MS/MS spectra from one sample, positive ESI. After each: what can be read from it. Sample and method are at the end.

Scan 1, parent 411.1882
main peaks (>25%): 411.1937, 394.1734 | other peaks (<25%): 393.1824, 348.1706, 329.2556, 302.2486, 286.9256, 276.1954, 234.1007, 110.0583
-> Mass differences fit H2O to 393.1824. Eluted at 231 s.

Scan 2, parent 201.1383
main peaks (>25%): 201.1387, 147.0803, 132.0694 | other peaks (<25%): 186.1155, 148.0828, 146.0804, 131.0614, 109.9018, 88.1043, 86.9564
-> Best ion formula, uncertain: C13H17N2+. Much of the strong signal is not assigned to this ion. Eluted at 169 s.

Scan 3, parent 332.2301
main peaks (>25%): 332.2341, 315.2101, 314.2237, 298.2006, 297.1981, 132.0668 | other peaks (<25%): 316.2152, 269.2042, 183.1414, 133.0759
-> Mass differences fit H2O to 314.2237. Ranked ion formulas (unconfirmed): C19H30N3O2+ 0.12. Eluted at 219 s.

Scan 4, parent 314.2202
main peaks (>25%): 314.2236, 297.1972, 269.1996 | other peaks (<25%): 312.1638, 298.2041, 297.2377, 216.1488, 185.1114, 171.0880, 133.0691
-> Mass differences fit NH3 to 297.1972, CH3NO to 269.1996. Ranked ion formulas (unconfirmed): C19H28N3O+ 0.83. The first would be C19H27N3O as [M+H]+. If C19H28N3O+: fragments: 297.1972 C19H25N2O+, 269.1996 C18H25N2+, 216.1488 C13H18N3+. Eluted at 244 s.

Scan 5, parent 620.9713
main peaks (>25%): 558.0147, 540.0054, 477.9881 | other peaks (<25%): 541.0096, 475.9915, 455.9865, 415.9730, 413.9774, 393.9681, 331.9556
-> Likely inorganic or metal-containing ion. Estimated probability 0.80. Eluted at 76 s.

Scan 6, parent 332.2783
main peaks (>25%): 153.1289 [C10H17O+ (C8H21NO3 lost)], 135.1168 [C10H15+ (C8H23NO4 lost)], 109.1007 [C8H13+], 107.0875 | other peaks (<25%): 191.1795, 149.1335 [C11H17+ (C7H21NO4 lost)], 125.0974 [C8H13O+], 121.1015 [C9H13+], 119.0872 [C9H11+], 111.0799 [C7H11O+]
-> C18H38NO4+; most likely C18H34O4 as [M+NH4]+. No structure assigned. Estimated probability 0.83. Eluted at 379 s.
Possible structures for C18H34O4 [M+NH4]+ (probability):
  0.28 CC(C)CC(C)(C#CC(C)(CC(C)C)OCCO)OCCO
  0.72 something else

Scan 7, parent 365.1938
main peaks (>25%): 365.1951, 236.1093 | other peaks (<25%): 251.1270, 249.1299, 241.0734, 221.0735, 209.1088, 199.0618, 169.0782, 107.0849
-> Ranked ion formulas (unconfirmed): C21H25N4O2+ 0.30. Eluted at 205 s.

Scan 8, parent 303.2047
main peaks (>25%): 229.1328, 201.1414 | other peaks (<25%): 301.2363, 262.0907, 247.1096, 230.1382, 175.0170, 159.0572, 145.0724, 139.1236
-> Best ion formula, uncertain: C18H27N2O2+. A better scan would help confirm this. Much of the strong signal is not assigned to this ion. Eluted at 278 s.

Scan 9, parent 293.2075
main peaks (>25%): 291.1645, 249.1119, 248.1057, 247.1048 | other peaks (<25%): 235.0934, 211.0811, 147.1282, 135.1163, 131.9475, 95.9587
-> No confident match or formula. Eluted at 376 s.

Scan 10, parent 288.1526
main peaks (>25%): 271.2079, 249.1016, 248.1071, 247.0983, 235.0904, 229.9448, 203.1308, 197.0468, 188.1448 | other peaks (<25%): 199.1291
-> Unknown. Eluted at 302 s.

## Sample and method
Instrument: impact
Sample metadata: method: injection 20 uL; material: sea surface water; extract: carbon solid-phase filter
Title: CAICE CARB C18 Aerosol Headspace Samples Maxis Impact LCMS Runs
Keywords: CAICE
